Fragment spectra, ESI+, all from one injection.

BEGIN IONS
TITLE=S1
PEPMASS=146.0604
62.9795 3
75.0239 6
77.0389 3
84.9592 3
91.0540 7 C7H7+ (loss of C2HNO)
102.0326 4
115.0542 5
116.0611 4
117.0702 4
127.0457 4
128.0493 100 C9H6N+ (loss of H2O)
129.0477 11
143.0730 7
144.0769 8
146.0602 32 C9H8NO+ (precursor)
END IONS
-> The ion is C9H8NO+. A better scan would help confirm this. tR 89 s.

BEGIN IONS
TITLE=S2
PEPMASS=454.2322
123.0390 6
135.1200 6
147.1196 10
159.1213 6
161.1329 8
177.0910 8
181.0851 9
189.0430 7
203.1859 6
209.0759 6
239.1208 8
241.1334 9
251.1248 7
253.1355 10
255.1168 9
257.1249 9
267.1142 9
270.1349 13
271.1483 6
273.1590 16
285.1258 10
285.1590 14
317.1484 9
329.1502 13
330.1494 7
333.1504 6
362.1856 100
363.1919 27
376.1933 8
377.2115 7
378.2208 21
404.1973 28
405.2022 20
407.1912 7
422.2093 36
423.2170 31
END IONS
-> By mass alone: 161.1329 C12H17+. tR 328 s.

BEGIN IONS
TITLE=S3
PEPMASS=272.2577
86.0607 14 C4H8NO+
100.0750 8 C5H10NO+
105.0713 3
106.0903 3
145.0990 3
254.2478 100 C16H32NO+ (loss of H2O)
255.2517 14
256.2640 7
272.2552 14
END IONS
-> C16H34NO2+; most likely C16H33NO2 as [M+H]+. No structure assigned. tR 314 s.
Chance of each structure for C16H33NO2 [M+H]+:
CCCCCCCCCCCCN1CCOC(O)C1 (in silico), p=11%
something else, p=89%

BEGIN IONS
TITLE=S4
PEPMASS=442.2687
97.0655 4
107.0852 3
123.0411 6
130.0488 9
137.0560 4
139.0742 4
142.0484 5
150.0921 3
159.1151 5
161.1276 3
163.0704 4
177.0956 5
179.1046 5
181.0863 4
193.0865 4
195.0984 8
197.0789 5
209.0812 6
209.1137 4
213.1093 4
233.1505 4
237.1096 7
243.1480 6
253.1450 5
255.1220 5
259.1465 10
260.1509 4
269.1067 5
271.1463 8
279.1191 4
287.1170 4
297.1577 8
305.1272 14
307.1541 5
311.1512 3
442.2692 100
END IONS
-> By mass alone: 150.0921 C9H12NO+, 107.0852 C8H11+, 97.0655 C6H9O+. tR 282 s.

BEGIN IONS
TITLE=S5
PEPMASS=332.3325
83.0853 5 C6H11+
91.0556 56
92.0581 10
145.0204 5
240.2694 100 C16H34N+ (loss of C7H8)
241.2724 22
332.3327 70 C23H42N+ (precursor)
END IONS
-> [M]+ of C23H42N; probably Benzyl-dimethyl-tetradecylammonium, CCCCCCCCCCCCCC[N+](C)(C)Cc1ccccc1 or a near isomer. A better scan would help confirm this. tR 412 s.
Chance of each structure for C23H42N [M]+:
Benzyl-dimethyl-tetradecylammonium, CCCCCCCCCCCCCC[N+](C)(C)Cc1ccccc1, p=78%
something else, p=22%

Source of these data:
Organism: Ceratotherium simum simum
MS platform: maXis
Study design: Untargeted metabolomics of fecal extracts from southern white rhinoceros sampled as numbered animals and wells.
Extract: methanol
Method: C18 RP-UHPLC, positive mode, Bruker maXis Impact
Material: feces
Dataset: SD Zoo - TheWilds - Maxis
